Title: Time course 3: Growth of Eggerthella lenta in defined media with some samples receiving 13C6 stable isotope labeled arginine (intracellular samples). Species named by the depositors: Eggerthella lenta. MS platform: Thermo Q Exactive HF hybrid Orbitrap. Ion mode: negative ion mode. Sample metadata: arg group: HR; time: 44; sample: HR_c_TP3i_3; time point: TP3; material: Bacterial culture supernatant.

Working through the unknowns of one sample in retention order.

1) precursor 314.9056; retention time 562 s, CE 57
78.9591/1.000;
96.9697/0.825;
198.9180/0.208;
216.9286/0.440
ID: Reads as inorganic or metal-containing ion.

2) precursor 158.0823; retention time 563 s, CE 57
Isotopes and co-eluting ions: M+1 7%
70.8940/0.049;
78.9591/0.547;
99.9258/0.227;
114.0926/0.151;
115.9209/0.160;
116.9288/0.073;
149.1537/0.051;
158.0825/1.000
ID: Best ion formula, uncertain: C7H12NO3-.

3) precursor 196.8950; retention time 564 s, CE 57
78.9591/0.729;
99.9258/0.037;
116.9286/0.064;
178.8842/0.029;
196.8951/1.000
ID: Reads as inorganic or metal-containing ion.

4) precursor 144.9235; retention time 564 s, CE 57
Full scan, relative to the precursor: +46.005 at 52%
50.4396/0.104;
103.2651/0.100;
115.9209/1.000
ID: Reads as inorganic or metal-containing ion. A better scan would help confirm this.

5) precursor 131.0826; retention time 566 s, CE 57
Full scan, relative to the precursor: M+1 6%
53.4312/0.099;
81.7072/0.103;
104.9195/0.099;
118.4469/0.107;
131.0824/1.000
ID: The ion is C5H11N2O2-. Possibly formed in the source.

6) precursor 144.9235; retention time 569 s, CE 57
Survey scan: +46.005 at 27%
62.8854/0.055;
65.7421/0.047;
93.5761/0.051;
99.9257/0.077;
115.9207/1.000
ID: Reads as inorganic or metal-containing ion. A better scan would help confirm this.

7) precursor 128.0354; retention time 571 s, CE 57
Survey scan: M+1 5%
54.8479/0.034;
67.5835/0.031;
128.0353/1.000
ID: Best ion formula, uncertain: C5H6NO3-. A better scan would help confirm this.

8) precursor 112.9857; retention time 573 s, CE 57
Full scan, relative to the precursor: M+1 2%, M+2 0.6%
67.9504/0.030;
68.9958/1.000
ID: [M-H]- of C2HF3O2, probably Trifluoroacetic acid, O=C(O)C(F)(F)F. Likely class: Carboxylic acids and derivatives. A better scan would help confirm this.
Annotated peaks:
  68.9958: CF3- loss of CO2
Ranked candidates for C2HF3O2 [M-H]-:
  Trifluoroacetic acid, O=C(O)C(F)(F)F (0.71)
  other (0.29)

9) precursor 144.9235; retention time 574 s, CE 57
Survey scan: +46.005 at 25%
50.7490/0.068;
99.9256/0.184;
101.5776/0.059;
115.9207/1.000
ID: Reads as inorganic or metal-containing ion.

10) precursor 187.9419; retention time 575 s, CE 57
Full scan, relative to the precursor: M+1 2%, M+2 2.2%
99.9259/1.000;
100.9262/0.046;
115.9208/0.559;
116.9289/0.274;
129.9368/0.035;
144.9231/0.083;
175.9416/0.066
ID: Reads as inorganic or metal-containing ion.

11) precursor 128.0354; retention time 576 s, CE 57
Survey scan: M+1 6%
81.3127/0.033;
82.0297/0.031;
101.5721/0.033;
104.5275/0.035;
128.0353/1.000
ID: The ion is C5H6NO3-. A better scan would help confirm this.

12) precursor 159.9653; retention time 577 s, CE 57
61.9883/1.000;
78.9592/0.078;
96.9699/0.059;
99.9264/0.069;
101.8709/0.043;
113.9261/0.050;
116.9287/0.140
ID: Likely salt cluster ion: H3NO7P-.

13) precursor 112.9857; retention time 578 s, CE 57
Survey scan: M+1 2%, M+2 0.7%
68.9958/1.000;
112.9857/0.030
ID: [M-H]- of C2HF3O2; best candidate, uncertain: Trifluoroacetic acid, O=C(O)C(F)(F)F. A better scan would help confirm this.
Annotated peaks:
  112.9857: C2F3O2- (precursor)
  68.9958: CF3- loss of CO2
Ranked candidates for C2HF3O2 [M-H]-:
  Trifluoroacetic acid, O=C(O)C(F)(F)F (0.67)
  2,2-difluoro-2-hydroxyacetyl fluoride, O=C(F)C(O)(F)F (0.04)
  other (0.29)

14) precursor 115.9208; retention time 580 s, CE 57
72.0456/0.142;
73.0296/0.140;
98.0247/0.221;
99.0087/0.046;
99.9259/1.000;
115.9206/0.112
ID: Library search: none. No formula scored well.

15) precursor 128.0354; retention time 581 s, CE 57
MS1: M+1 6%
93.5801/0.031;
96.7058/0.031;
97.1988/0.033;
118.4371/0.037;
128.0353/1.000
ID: The ion is C5H6NO3-. A better scan would help confirm this.

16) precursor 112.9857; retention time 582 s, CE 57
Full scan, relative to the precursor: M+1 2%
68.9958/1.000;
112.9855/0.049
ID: Ion C2F3O2-, likely [M-H]- of C2HF3O2; structure open. A better scan would help confirm this.
Annotated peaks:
  112.9855: C2F3O2- (precursor)
  68.9958: CF3- loss of CO2
Ranked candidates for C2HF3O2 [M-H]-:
  Trifluoroacetic acid, O=C(O)C(F)(F)F (0.45)
  2,2-difluoro-2-hydroxyacetyl fluoride, O=C(F)C(O)(F)F (0.05)
  3,3,4-trifluorodioxetane, FC1OOC1(F)F (0.03)
  other (0.47)

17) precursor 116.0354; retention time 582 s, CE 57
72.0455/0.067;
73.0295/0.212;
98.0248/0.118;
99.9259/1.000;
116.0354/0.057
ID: The ion is C4H6NO3-. Much of the strong signal is not assigned to this ion. The spectrum may be mixed.

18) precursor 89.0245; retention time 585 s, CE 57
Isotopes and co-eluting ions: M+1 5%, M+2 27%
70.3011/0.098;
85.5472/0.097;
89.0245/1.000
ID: Best ion formula, uncertain: C3H5O3-. A better scan would help confirm this.

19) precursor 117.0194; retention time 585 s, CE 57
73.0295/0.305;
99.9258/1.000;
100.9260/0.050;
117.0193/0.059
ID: [M-H]- of C4H6O4, probably Succinic acid, O=C(O)CCC(=O)O. The spectrum may be mixed.

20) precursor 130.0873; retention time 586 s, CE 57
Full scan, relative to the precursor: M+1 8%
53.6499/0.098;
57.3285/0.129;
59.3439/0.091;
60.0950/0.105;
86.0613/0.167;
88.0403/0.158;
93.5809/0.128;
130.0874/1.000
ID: The ion is C6H12NO2-.

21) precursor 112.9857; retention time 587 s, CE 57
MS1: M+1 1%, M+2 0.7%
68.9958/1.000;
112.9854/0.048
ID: [M-H]- of C2HF3O2; best candidate, uncertain: Trifluoroacetic acid, O=C(O)C(F)(F)F. Likely class: Carboxylic acids and derivatives.
Annotated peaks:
  112.9854: C2F3O2- (precursor)
  68.9958: CF3- loss of CO2
Ranked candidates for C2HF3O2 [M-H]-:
  Trifluoroacetic acid, O=C(O)C(F)(F)F (0.65)
  2,2-difluoro-2-hydroxyacetyl fluoride, O=C(F)C(O)(F)F (0.06)
  3,3,4-trifluorodioxetane, FC1OOC1(F)F (0.04)
  other (0.25)

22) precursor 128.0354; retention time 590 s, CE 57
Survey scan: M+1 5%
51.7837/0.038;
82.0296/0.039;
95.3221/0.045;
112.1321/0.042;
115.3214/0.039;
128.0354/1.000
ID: The ion is C5H6NO3-. A better scan would help confirm this.

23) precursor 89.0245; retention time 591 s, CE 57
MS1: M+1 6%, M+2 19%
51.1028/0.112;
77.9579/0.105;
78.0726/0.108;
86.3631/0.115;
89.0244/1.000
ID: Best ion formula, uncertain: C3H5O3-. A better scan would help confirm this.

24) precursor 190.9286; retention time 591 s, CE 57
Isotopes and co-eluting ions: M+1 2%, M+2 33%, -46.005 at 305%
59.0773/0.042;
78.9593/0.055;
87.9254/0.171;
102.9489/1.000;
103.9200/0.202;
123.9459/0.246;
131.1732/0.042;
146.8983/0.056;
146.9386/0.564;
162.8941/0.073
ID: Reads as inorganic or metal-containing ion.

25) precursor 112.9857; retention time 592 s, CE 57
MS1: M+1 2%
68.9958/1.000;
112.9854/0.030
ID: [M-H]- of C2HF3O2, probably Trifluoroacetic acid, O=C(O)C(F)(F)F. Likely class: Carboxylic acids and derivatives. A better scan would help confirm this.
Annotated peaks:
  112.9854: C2F3O2- (precursor)
  68.9958: CF3- loss of CO2
Ranked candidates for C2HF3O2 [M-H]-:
  Trifluoroacetic acid, O=C(O)C(F)(F)F (0.77)
  other (0.23)

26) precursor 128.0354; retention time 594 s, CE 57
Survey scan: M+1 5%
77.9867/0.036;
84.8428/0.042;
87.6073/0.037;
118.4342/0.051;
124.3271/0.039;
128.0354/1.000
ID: Best ion formula, uncertain: C5H6NO3-. A better scan would help confirm this.

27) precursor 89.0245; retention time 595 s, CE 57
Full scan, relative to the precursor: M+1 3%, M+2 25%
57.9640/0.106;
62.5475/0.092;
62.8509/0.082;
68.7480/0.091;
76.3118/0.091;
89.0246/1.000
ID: The ion is C3H5O3-. A better scan would help confirm this.

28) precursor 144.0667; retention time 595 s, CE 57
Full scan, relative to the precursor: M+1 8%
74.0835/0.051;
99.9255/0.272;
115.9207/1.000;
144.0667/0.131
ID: The ion is C6H10NO3-. A better scan would help confirm this. Much of the strong signal is not assigned to this ion.

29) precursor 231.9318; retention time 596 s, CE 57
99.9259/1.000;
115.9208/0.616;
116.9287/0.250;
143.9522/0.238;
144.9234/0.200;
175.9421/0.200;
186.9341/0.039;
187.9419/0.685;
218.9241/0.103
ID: Reads as inorganic or metal-containing ion.
